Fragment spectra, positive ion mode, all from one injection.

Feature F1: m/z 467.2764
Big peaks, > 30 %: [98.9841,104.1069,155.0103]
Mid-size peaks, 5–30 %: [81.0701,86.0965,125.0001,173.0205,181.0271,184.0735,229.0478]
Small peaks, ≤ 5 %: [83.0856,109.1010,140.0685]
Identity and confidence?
Fragments with one fitting formula: 104.1069 C5H14NO+, 86.0965 C5H12N+, 81.0701 C6H9+. Often a marker: 104.1069 (choline); isomers are possible. Elutes at 367 s.

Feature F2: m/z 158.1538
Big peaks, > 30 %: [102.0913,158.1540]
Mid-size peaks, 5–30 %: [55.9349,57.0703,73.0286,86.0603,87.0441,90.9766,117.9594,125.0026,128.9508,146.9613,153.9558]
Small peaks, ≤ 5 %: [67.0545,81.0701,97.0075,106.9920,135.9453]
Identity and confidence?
Mass differences fit C4H8 to 102.0913. Peaks explained: 102.0913 C5H12NO+, 86.0603 C4H8NO+, 81.0701 C6H9+, 57.0703 C4H9+. Ion C9H20NO+, likely [M+H]+ of C9H19NO; structure open. Elutes at 372 s.

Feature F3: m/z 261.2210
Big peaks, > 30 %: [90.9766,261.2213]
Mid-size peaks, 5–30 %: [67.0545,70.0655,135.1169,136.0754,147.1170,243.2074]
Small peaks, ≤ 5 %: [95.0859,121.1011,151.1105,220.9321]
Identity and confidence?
Ion formula C18H29O+; adduct and structure open. Another ion of the same compound would help confirm this. Some main peaks are unassigned, so the spectrum may be mixed. Elutes at 373 s.

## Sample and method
Species: Mus musculus
Instrument: Q Exactive
Preparation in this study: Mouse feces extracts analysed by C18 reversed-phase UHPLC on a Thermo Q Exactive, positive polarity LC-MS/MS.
Material: feces
Genotype: Fpr1 knockout
Medium: normal chow diet
Project: SEED - Fpr1
